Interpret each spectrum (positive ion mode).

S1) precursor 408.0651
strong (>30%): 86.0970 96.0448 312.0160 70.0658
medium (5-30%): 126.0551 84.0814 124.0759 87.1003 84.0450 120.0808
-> Small ions: 126.0551 C6H8NO2+, 124.0759 C7H10NO+, 120.0808 C8H10N+, 96.0448 C5H6NO+, 86.0970 C5H12N+, 84.0814 C5H10N+, 84.0450 C4H6NO+, 70.0658 C4H8N+. Possible markers: 120.0808 (phenylalanine immonium), 86.0970 (leucine or isoleucine immonium), 84.0814 (lysine or pipecolate immonium). It comes off at 8.8 min.

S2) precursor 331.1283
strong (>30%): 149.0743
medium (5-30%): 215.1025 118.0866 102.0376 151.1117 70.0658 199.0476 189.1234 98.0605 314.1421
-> Best ion formula, uncertain: C17H19N2O5+. This ion alone may not settle the call. It comes off at 8.8 min.

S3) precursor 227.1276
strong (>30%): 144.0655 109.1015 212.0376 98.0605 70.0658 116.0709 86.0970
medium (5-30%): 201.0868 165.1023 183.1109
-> Small ions: 165.1023 C9H13N2O+, 109.1015 C8H13+, 86.0970 C5H12N+, 70.0658 C4H8N+. Possible markers: 86.0970 (leucine or isoleucine immonium), 70.0658 (proline immonium). It comes off at 8.8 min.

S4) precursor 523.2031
strong (>30%): 70.0658 [C4H8N+] 136.0758 [C8H10NO+] 260.1240 [C10H18N3O5+] 261.1273 [C19H17O+]
medium (5-30%): 137.0793 127.0868 [C6H11N2O+] 86.0606 [C4H8NO+] 236.0916 [C12H14NO4+] 131.0816 [C5H11N2O2+] 218.1135 [C8H16N3O4+]
-> C23H31N4O10+; most likely C23H30N4O10 as [M+H]+. No structure assigned. It comes off at 8.9 min.
Chance of each structure for C23H30N4O10 [M+H]+: O=C(O)CCC(=O)NC(Cc1ccc(O)cc1)C(=O)NCC(=O)N1CCCC1C(=O)NC(CO)C(=O)O (in silico) (0.18); other (0.82)

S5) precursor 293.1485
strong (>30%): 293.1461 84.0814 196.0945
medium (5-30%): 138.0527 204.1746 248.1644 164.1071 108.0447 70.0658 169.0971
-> Losses from the precursor: C5H7NO3 to 164.1071. Small ions: 169.0971 C8H13N2O2+, 164.1071 C10H14NO+, 108.0447 C6H6NO+, 84.0814 C5H10N+, 70.0658 C4H8N+. Possible markers: 84.0814 (lysine or pipecolate immonium), 70.0658 (proline immonium). It comes off at 8.9 min.

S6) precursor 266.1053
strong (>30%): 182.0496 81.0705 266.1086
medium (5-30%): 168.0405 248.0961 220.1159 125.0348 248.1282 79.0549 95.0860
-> Losses from the precursor: H2O to 248.0961. Ranked ion formulas (unconfirmed): C13H17ClN3O+ 0.57; C12H17N3O2P+ 0.16. The first would be C13H16ClN3O as [M+H]+. Under C13H17ClN3O+: fragments: 248.0961 C13H15ClN3+, 95.0860 C7H11+, 81.0705 C6H9+, 79.0549 C6H7+. It comes off at 8.9 min.

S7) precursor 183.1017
strong (>30%): 109.1016 [C8H13+ (C2H2O3 lost)] 137.0962 [C9H13O+ (CH2O2 lost)] 95.0860 [C7H11+ (C3H4O3 lost)] 123.0806 [C8H11O+ (C2H4O2 lost)] 165.0908 [C10H13O2+ (H2O lost)] 138.0996 81.0705 [C6H9+]
medium (5-30%): 119.0858 [C9H11+ (CH2O2 + H2O lost)] 118.9676 113.9640
-> Composition C10H15O3+; not identified further. This scan alone may not settle the call. It comes off at 8.9 min.

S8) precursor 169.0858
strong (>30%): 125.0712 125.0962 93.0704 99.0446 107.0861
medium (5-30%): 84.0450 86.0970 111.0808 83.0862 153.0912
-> Losses from the precursor: CO2 to 125.0962, C3H2O3 to 83.0862. Small ions: 125.0962 C8H13O+, 125.0712 C6H9N2O+, 111.0808 C7H11O+, 107.0861 C8H11+, 99.0446 C5H7O2+, 93.0704 C7H9+, 83.0862 C6H11+. It comes off at 8.9 min.

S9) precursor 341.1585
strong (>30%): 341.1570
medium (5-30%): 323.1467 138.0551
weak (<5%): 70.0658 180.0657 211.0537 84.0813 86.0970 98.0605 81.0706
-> Small ions: 138.0551 C7H8NO2+, 98.0605 C5H8NO+, 86.0970 C5H12N+, 84.0813 C5H10N+, 81.0706 C6H9+, 70.0658 C4H8N+. Possible markers: 86.0970 (leucine or isoleucine immonium), 84.0813 (lysine or pipecolate immonium), 70.0658 (proline immonium). It comes off at 9.0 min.

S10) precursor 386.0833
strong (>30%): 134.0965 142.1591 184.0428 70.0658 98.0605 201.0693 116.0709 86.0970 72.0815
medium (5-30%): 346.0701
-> Small ions: 142.1591 C9H20N+, 134.0965 C9H12N+, 116.0709 C5H10NO2+, 98.0605 C5H8NO+, 86.0970 C5H12N+. Possible markers: 86.0970 (leucine or isoleucine immonium). Ranked ion formulas (unconfirmed): C15H20N3O5S2+ 0.44. It comes off at 9.0 min.

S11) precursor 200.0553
strong (>30%): 96.0449 [C5H6NO+] 112.0396 [C5H6NO2+ (C3H4O3 lost)] 86.0606 [C4H8NO+] 84.0450 [C4H6NO+]
medium (5-30%): 154.0862 138.0550 [C7H8NO2+ (CH2O3 lost)] 130.0500 [C5H8NO3+ (C3H2O2 lost)] 110.0604 [C6H8NO+ (C2H2O4 lost)] 111.0444 [C6H7O2+ (C2H3NO3 lost)] 137.0962
-> Tentatively Clavulanic acid, O=C(O)C1C(=CCO)OC2CC(=O)N21 or a related isomer (C8H9NO5, [M+H]+). It comes off at 9.0 min.
Chance of each structure for C8H9NO5 [M+H]+: Clavulanic acid, O=C(O)C1C(=CCO)OC2CC(=O)N21 (0.45); 2-(prop-2-ynoylamino)pentanedioic acid, C#CC(=O)NC(CCC(=O)O)C(=O)O (0.25); other (0.30)

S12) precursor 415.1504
strong (>30%): 371.1611 [C20H23N2O5+ (CO2 lost)] 301.1190 [C16H17N2O4+]
medium (5-30%): 86.0970 [C5H12N+] 70.0658 [C4H8N+] 415.1486 [C21H23N2O7+ precursor] 84.0450 [C4H6NO+] 84.0813 [C5H10N+] 72.0815 [C4H10N+] 116.0708 [C5H10NO2+]
weak (<5%): 113.0600 [C6H9O2+]
-> Best ion formula, uncertain: C21H23N2O7+. This scan alone may not settle the call. It comes off at 9.0 min.

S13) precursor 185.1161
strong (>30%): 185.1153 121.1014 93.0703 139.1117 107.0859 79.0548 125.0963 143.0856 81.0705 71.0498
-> Losses from the precursor: CH2O2 to 139.1117, C2H4O2 to 125.0963, CH2O2 + H2O to 121.1014. Small ions: 139.1117 C9H15O+, 125.0963 C8H13O+, 121.1014 C9H13+, 107.0859 C8H11+, 93.0703 C7H9+, 81.0705 C6H9+, 79.0548 C6H7+, 71.0498 C4H7O+. It comes off at 9.1 min.

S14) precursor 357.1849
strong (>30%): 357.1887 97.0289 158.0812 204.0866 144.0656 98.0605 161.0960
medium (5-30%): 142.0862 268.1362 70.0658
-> Small ions: 161.0960 C11H13O+, 158.0812 C7H12NO3+, 144.0656 C6H10NO3+, 142.0862 C7H12NO2+, 98.0605 C5H8NO+, 97.0289 C5H5O2+. It comes off at 9.1 min.

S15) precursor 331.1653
strong (>30%): 137.0710 [C7H9N2O+] 331.1660 [C18H23N2O4+ precursor] 271.0207
medium (5-30%): 116.0709 [C5H10NO2+] 191.1178 [C11H15N2O+] 285.2253 86.0970 [C5H12N+] 186.9996 70.0658 [C4H8N+] 171.9758
-> C18H23N2O4+; most likely C18H22N2O4 as [M+H]+. No structure assigned. It comes off at 9.1 min.

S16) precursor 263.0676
strong (>30%): 123.0806 [C8H11O+] 151.0754 [C9H11O2+] 95.0860 [C7H11+] 109.0651 [C7H9O+]
medium (5-30%): 105.0702 [C8H9+] 79.0548 [C6H7+] 93.0704 [C7H9+] 263.0674 [C10H16O6P+ precursor] 81.0705 [C6H9+] 91.0547 [C7H7+]
-> Best ion formula, uncertain: C10H16O6P+. It comes off at 9.1 min.
Chance of each structure for C10H15O6P [M+H]+: COP1(=O)OCC2COC(=O)C2=C(C(C)C)O1 (0.13); CCCC1=C2C(=O)OCC2COP(=O)(OC)O1 (0.03); other (0.84)

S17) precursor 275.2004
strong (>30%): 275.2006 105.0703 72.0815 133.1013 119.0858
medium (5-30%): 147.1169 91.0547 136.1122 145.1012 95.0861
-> Small ions: 147.1169 C11H15+, 145.1012 C11H13+, 133.1013 C10H13+, 119.0858 C9H11+, 105.0703 C8H9+, 95.0861 C7H11+, 91.0547 C7H7+. Possible markers: 91.0547 (benzyl or tropylium). It comes off at 9.2 min.

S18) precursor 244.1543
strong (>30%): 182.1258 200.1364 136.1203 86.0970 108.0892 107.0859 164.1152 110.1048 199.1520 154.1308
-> Best ion formula, uncertain: C12H22NO4+. Some main peaks are unassigned, so the spectrum may be mixed. It comes off at 9.2 min.

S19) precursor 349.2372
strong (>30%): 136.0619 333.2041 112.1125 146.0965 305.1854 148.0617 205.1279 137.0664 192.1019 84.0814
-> Small ions: 148.0617 C6H6N5+, 146.0965 C10H12N+, 136.0619 C5H6N5+, 112.1125 C7H14N+, 84.0814 C5H10N+. Possible markers: 136.0619 (protonated adenine), 84.0814 (lysine or pipecolate immonium). It comes off at 9.2 min.

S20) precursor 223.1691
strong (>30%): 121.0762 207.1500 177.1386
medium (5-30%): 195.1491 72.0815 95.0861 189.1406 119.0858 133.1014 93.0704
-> Composition C14H23O2+; not identified further. This scan alone may not settle the call. Some main peaks are unassigned, so the spectrum may be mixed. It comes off at 9.2 min.

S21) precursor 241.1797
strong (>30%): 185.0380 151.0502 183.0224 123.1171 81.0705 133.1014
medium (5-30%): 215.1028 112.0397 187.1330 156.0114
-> Small ions: 123.1171 C9H15+, 81.0705 C6H9+. It comes off at 9.2 min.

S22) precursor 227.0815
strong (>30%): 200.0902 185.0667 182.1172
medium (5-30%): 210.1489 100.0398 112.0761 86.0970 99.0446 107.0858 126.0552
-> Composition C13H11N2O2+; not identified further. This scan alone may not settle the call. Some main peaks are unassigned, so the spectrum may be mixed. It comes off at 9.3 min.

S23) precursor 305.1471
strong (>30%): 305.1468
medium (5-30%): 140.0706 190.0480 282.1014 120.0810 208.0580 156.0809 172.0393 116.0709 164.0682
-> Small ions: 140.0706 C7H10NO2+, 120.0810 C8H10N+, 116.0709 C5H10NO2+. Possible markers: 120.0810 (phenylalanine immonium). It comes off at 9.3 min.

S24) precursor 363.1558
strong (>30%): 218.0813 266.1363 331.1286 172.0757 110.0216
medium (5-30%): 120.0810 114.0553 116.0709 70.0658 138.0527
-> Small ions: 120.0810 C8H10N+, 116.0709 C5H10NO2+, 114.0553 C5H8NO2+. Possible markers: 120.0810 (phenylalanine immonium). It comes off at 9.3 min.

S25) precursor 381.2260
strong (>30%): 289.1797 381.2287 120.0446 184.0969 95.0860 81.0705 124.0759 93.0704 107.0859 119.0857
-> Small ions: 124.0759 C7H10NO+, 119.0857 C9H11+, 107.0859 C8H11+, 95.0860 C7H11+, 93.0704 C7H9+, 81.0705 C6H9+. It comes off at 9.3 min.

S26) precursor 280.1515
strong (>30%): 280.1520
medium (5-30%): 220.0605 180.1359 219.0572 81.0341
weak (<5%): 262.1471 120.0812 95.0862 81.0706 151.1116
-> Small ions: 151.1116 C10H15O+, 95.0862 C7H11+, 81.0341 C5H5O+. It comes off at 9.3 min.

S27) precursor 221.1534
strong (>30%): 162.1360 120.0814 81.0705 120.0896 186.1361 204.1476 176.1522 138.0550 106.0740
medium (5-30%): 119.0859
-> Small ions: 119.0859 C9H11+, 81.0705 C6H9+. It comes off at 9.3 min.

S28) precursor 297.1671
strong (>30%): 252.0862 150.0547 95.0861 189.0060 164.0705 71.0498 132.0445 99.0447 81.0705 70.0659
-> Small ions: 99.0447 C5H7O2+, 95.0861 C7H11+, 81.0705 C6H9+, 71.0498 C4H7O+. It comes off at 9.4 min.

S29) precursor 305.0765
strong (>30%): 172.0392 [C10H6NO2+] 305.0766 [C14H13N2O6+ precursor] 190.0498 [C10H8NO3+] 144.0443 [C9H6NO+] 116.0497 [C8H6N+]
medium (5-30%): 215.0814 [C12H11N2O2+ (C2H2O4 lost)] 187.0865 [C11H11N2O+] 199.0501 [C11H7N2O2+] 189.0657 [C10H9N2O2+] 170.0600 [C11H8NO+]
-> Tentatively 2-(2-oxo-1,2-dihydroquinoline-4-carboxamido)succinic acid, O=C(O)CC(NC(=O)c1cc(O)nc2ccccc12)C(=O)O or a related isomer (C14H12N2O6, [M+H]+). It comes off at 9.4 min.
Chance of each structure for C14H12N2O6 [M+H]+: 2-(2-oxo-1,2-dihydroquinoline-4-carboxamido)succinic acid, O=C(O)CC(NC(=O)c1cc(O)nc2ccccc12)C(=O)O (0.30); other (0.70)

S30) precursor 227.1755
strong (>30%): 109.1015 [C8H13+] 70.0659 [C4H8N+] 116.0709 [C5H10NO2+] 144.0657 86.0970 [C5H12N+] 141.1274 [C9H17O+ (C3H6N2O lost)] 143.0855 98.0605 [C5H8NO+] 81.0705 [C6H9+]
medium (5-30%): 169.1222 [C10H17O2+ (C2H6N2 lost)]
-> C12H23N2O2+; most likely C12H22N2O2 as [M+H]+. No structure assigned. This scan alone may not settle the call. It comes off at 9.4 min.
Chance of each structure for C12H22N2O2 [M+H]+: 1,4-diazacyclotetradecane-2,3-dione, O=C1NCCCCCCCCCCNC1=O (0.07); CCCCCC=CCCCNC(=O)C(N)=O (in silico) (0.04); other (0.89)

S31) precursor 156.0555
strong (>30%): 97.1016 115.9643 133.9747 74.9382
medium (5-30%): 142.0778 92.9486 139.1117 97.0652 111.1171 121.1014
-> Unknown. It comes off at 9.4 min.

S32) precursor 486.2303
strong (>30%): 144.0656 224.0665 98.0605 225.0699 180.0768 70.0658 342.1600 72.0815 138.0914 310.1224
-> Small ions: 144.0656 C6H10NO3+, 138.0914 C8H12NO+, 98.0605 C5H8NO+, 72.0815 C4H10N+. It comes off at 9.4 min.

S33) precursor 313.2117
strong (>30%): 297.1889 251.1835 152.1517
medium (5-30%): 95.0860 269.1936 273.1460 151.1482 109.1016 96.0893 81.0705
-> Composition C16H29N2O4+; not identified further. This scan alone may not settle the call. Some main peaks are unassigned, so the spectrum may be mixed. It comes off at 9.4 min.

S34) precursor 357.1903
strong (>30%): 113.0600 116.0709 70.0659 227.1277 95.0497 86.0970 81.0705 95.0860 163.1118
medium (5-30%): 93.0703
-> Small ions: 163.1118 C11H15O+, 116.0709 C5H10NO2+, 113.0600 C6H9O2+, 95.0860 C7H11+, 95.0497 C6H7O+, 93.0703 C7H9+, 86.0970 C5H12N+, 81.0705 C6H9+. Possible markers: 86.0970 (leucine or isoleucine immonium). It comes off at 9.4 min.

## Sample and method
Organism or sample type: Streptomyces clavuligerus
Instrument: Q Exactive
Run details: extract: methanol; genotype: nocE overexpression
Study: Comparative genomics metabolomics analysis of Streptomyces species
Tags: Clavulanic acid, Streptomyces, Microbial metabolomics
